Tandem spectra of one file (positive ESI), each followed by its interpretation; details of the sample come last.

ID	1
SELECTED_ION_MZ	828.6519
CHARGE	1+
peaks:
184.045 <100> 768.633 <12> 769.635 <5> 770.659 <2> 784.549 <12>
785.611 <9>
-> Tentative composition C47H91NO8P+. This scan alone may not settle the call. Confidence 0.75. Eluted at 22.9 min.
Annotated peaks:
  768.633 = C45H87NO6P+ (C2H4O2 lost)
  785.611 = C45H86O8P+ (C2H5N lost)

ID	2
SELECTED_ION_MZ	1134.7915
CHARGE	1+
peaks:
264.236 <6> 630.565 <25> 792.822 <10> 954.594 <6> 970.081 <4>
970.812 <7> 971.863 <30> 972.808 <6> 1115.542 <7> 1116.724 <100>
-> Tentative composition C60H112NO18+. This scan alone may not settle the call. Eluted at 22.9 min.

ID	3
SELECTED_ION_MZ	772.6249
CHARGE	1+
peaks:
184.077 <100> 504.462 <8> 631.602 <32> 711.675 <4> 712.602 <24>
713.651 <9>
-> Tentative composition C44H87NO7P+. Class: Glycerophospholipids. This scan alone may not settle the call. Confidence 0.78. Eluted at 22.9 min.
Annotated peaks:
  184.077 = C12H10NO+
  712.602 = C42H83NO5P+ (C2H4O2 lost)

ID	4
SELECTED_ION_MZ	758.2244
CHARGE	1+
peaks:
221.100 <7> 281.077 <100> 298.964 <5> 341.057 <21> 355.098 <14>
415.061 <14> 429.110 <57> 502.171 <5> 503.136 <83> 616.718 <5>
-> Reads as siloxane background ion. This scan alone may not settle the call. Confidence 0.93. Eluted at 23.0 min.

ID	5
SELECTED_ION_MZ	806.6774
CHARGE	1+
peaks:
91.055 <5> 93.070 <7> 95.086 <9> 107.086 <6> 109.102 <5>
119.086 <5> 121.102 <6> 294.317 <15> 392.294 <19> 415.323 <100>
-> Fragments with one fitting formula: 121.102 C9H13+, 119.086 C9H11+, 107.086 C8H11+, 95.086 C7H11+, 93.070 C7H9+, 91.055 C7H7+. Eluted at 23.0 min.

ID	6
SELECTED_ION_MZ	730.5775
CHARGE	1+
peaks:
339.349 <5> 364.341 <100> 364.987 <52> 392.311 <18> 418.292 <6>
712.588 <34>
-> Composition C41H81NO7P+; not identified further. This scan alone may not settle the call. Much of the strong signal is not assigned to this ion. Eluted at 23.0 min.

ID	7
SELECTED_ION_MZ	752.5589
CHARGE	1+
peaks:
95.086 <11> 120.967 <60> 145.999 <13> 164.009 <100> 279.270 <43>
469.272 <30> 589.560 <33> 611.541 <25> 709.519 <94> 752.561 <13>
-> Tentative composition C41H80NNaO7P+. Class: Glycerophospholipids. This scan alone may not settle the call. Confidence 0.86. Eluted at 23.1 min.
Annotated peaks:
  95.086 = C7H11+
  145.999 = C2H6NNaO3P+
  164.009 = C2H8NNaO4P+
  279.270 = C19H35O+
  469.272 = C23H43NaO6P+
  589.560 = C39H73O3+
  611.541 = C39H72NaO3+
  709.519 = C39H75NaO7P+ (C2H5N lost)
  752.561 = C41H80NNaO7P+ (precursor)

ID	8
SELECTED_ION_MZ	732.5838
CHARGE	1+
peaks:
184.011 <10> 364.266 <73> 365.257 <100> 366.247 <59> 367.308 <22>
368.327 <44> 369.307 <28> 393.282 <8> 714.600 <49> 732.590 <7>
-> Tentative composition C41H81NO7P+. The selected precursor is its M+2 isotope peak. Eluted at 23.1 min.

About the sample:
Organism: Homo sapiens
MS platform: LTQ Orbitrap Velos
Study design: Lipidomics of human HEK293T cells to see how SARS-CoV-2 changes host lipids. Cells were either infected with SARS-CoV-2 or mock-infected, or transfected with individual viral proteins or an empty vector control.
Strain: HEK293T
Material: cells
Time: 48 h
Treatment: viral protein NSP6 plasmid
Data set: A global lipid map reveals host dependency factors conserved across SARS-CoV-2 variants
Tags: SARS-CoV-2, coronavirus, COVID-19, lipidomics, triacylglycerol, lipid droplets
